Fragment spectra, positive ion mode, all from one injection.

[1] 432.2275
strong (>30%): 107.084 [C8H11+] 119.083 [C4H11N2O2+] 135.079
medium (5-30%): 83.048 [C5H7O+] 85.027 120.088 120.977 124.112 [C8H14N+] 129.094 136.082 178.057 181.048 186.988 221.119 [C13H17O3+]
Interpretation: Tentative composition C21H30N5O5+. The call may need more than this one scan. Eluted at 355 s.
Chance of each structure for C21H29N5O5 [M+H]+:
  CC(C)CC(NC(=O)C(N)CC(N)=O)C(=O)NC(Cc1c[nH]c2ccccc12)C(=O)O, p=10%
  CCC(C)C(NC(=O)C(N)CC(N)=O)C(=O)NC(Cc1c[nH]c2ccccc12)C(=O)O, p=3%
  none of these, p=87%

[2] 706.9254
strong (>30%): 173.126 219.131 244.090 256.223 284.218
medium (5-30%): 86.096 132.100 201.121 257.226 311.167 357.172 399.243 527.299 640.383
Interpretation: Low-mass fragments fit 86.096 C5H12N+. Possible markers: 86.096 (leucine or isoleucine immonium). Eluted at 407 s.

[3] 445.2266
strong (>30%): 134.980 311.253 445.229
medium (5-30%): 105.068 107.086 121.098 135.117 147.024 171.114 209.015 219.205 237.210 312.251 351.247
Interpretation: Not annotated. Eluted at 398 s.

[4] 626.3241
strong (>30%): 183.148 211.142 [C6H19N4O4+] 273.132 301.127
medium (5-30%): 116.070 [C5H10NO2+] 184.150 188.044 206.056 [C9H8N3O3+] 229.152 [C11H21N2O3+] 274.135 302.129 326.204 398.179 399.179
Interpretation: C31H44N7O7+; most likely C31H43N7O7 as [M+H]+. No structure assigned. Eluted at 281 s.

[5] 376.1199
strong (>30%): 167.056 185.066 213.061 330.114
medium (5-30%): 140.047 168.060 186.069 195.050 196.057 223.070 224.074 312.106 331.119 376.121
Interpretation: Precursor loses CH2O2 to 330.114, CH2O2 + H2O to 312.106. Eluted at 311 s.

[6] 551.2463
strong (>30%): 420.152 438.162 533.234 [C27H34N4NaO6+ (loss of H2O)] 551.246 [C27H36N4NaO7+ (precursor)]
medium (5-30%): 116.069 229.152 251.136 255.113 305.089 323.098 421.155 439.164 505.238 [C26H34N4NaO5+ (loss of CH2O2)] 534.237
Interpretation: Tentative composition C27H36N4NaO7+. This scan alone may not settle the call. Eluted at 265 s.

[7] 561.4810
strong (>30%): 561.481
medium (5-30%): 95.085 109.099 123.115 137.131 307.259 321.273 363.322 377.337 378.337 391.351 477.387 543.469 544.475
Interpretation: Candidate ion formulas, none certain: C31H65N2O6+, score 0.38. Precursor loses H2O to 543.469. Eluted at 415 s.

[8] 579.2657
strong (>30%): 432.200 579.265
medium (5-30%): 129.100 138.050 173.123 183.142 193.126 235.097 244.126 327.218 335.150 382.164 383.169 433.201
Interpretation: Not annotated. Eluted at 307 s.

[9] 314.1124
strong (>30%): 167.060 [C11H7N2+] 185.070 [C11H9N2O+] 213.066 [C12H9N2O2+]
medium (5-30%): 110.070 [C5H8N3+] 140.048 [C10H6N+] 168.063 186.073 195.053 250.096 [C15H12N3O+ (loss of CH2O2 + H2O)] 268.107 [C15H14N3O2+ (loss of CH2O2)] 296.102 [C16H14N3O3+ (loss of H2O)] 314.112 [C16H16N3O4+ (precursor)]
weak (<5%): 214.067 269.111
Interpretation: [M+H]+ of C16H15N3O4; best candidate, uncertain: CC(O)C(NC(=O)c1cc2c(cn1)[nH]c1ccccc12)C(=O)O. Eluted at 276 s.
Chance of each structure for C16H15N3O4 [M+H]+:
  CC(O)C(NC(=O)c1cc2c(cn1)[nH]c1ccccc12)C(=O)O, p=61%
  CC(O)C(NC(=O)c1nccc2c1[nH]c1ccccc12)C(=O)O (in silico), p=4%
  none of these, p=35%

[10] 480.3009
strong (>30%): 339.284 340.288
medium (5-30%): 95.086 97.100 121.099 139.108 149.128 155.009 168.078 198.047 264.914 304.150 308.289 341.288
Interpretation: Precursor loses C2H8NO4P to 339.284. Low-mass fragments fit 97.100 C7H13+. Eluted at 397 s.

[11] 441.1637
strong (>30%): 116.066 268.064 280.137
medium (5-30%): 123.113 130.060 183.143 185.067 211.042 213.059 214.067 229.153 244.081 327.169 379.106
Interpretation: No annotation. Eluted at 318 s.

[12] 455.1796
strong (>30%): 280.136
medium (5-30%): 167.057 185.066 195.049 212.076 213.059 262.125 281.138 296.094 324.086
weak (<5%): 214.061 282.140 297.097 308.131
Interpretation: Candidate ion formulas, none certain: C24H27N2O7+, score 0.09. Eluted at 318 s.

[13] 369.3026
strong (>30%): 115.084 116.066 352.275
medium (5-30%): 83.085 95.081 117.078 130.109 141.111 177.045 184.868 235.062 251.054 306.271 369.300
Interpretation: Precursor loses NH3 to 352.275. Low-mass fragments fit 83.085 C6H11+. Eluted at 355 s.

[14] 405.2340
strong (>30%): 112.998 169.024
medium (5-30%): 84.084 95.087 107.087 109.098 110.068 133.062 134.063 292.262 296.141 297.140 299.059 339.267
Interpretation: Low-mass fragments fit 107.087 C8H11+, 95.087 C7H11+. Eluted at 398 s.

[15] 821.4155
strong (>30%): 793.419 821.416 [C41H57N8O10+ (precursor)]
medium (5-30%): 155.082 [C7H11N2O2+] 183.150 [C10H19N2O+] 185.090 229.153 252.134 [C12H18N3O3+] 337.221 365.216 427.253 429.212 457.206 577.294 794.422
Interpretation: C41H57N8O10+; most likely C41H56N8O10 as [M+H]+. No structure assigned. Eluted at 267 s.

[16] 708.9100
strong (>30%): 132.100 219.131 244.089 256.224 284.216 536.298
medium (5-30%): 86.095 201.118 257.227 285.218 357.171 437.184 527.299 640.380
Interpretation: Low-mass fragments fit 86.095 C5H12N+. Possible markers: 86.095 (leucine or isoleucine immonium). Eluted at 404 s.

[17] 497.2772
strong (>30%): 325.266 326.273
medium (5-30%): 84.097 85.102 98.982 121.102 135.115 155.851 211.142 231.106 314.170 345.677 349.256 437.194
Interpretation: Low-mass fragments fit 121.102 C9H13+, 85.102 C6H13+. Eluted at 387 s.

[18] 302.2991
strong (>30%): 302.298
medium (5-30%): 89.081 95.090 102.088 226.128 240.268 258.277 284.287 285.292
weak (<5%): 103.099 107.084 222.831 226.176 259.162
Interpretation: Precursor loses H2O to 284.287. Eluted at 359 s.

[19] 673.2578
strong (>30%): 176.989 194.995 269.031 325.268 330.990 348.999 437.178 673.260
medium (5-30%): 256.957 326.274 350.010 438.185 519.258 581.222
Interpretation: Not annotated. Eluted at 366 s.

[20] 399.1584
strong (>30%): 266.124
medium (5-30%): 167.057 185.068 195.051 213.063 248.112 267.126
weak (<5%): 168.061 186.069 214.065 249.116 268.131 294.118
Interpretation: Candidate ion formulas, none certain: C18H27N2O6S+, score 0.10. Eluted at 295 s.

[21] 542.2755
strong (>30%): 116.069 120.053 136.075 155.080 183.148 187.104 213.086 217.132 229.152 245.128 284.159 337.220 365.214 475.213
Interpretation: Low-mass fragments fit 116.069 C5H10NO2+. Eluted at 279 s.

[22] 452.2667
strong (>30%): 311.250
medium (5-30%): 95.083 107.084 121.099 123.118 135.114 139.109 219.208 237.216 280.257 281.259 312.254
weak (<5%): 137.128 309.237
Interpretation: Precursor loses C2H8NO4P to 311.250. Low-mass fragments fit 123.118 C9H15+. Eluted at 358 s.

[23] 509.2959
strong (>30%): 281.148
medium (5-30%): 86.096 [C5H12N+] 116.070 [C5H10NO2+] 156.100 183.150 [C10H19N2O+] 184.097 [C9H14NO3+] 184.151 211.145 [C11H19N2O2+] 229.153 [C11H21N2O3+] 252.150 [C16H18N3+] 253.152 282.152 326.206 [C16H28N3O4+] 342.183
Interpretation: C25H41N4O7+; most likely C25H40N4O7 as [M+H]+. No structure assigned. Class: Polypeptides. Eluted at 276 s.

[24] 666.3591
strong (>30%): 229.153 [C11H21N2O3+] 383.226
medium (5-30%): 109.075 [C6H9N2+] 155.081 [C7H11N2O2+] 201.138 [C13H17N2+] 213.086 230.155 256.144 257.127 286.174 384.230 411.200 455.210 [C26H31O7+] 639.347 [C33H47N6O7+ (loss of HCN)]
Interpretation: C34H48N7O7+; most likely C34H47N7O7 as [M+H]+. No structure assigned. Eluted at 277 s.

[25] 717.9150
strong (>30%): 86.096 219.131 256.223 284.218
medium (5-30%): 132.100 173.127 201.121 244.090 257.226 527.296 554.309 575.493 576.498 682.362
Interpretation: Low-mass fragments fit 86.096 C5H12N+. Possible markers: 86.096 (leucine or isoleucine immonium). Eluted at 407 s.

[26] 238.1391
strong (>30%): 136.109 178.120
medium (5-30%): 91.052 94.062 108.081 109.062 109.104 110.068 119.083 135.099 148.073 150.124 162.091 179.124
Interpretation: Candidate ion formulas, none certain: C8H20N3O5+, score 0.13. Precursor loses C2H4O2 to 178.120. Low-mass fragments fit 108.081 C7H10N+. Eluted at 300 s.

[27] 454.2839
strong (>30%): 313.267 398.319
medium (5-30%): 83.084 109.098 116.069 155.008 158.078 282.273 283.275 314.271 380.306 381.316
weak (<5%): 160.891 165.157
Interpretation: Precursor loses C2H8NO4P to 313.267. Low-mass fragments fit 116.069 C5H10NO2+, 83.084 C6H11+. Eluted at 388 s.

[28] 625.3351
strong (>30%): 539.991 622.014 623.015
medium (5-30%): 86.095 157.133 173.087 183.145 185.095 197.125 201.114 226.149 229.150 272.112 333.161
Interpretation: Low-mass fragments fit 86.095 C5H12N+. Possible markers: 86.095 (leucine or isoleucine immonium). Eluted at 326 s.

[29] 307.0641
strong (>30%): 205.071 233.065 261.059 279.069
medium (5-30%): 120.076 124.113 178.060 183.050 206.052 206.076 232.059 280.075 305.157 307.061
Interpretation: Candidate ion formulas, none certain: C10H12N4NaO6+, score 0.11. Precursor loses CO to 279.069, CH2O2 to 261.059, C2H2O3 to 233.065. Low-mass fragments fit 124.113 C8H14N+. Eluted at 312 s.

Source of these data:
Source given for the study: environmental samples
Acquired on: maXis
Preparation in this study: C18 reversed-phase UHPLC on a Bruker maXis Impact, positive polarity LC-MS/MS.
Material: bacterial isolate
Setting: cave
Dataset: Cave Bacteria Metabolic Profiling
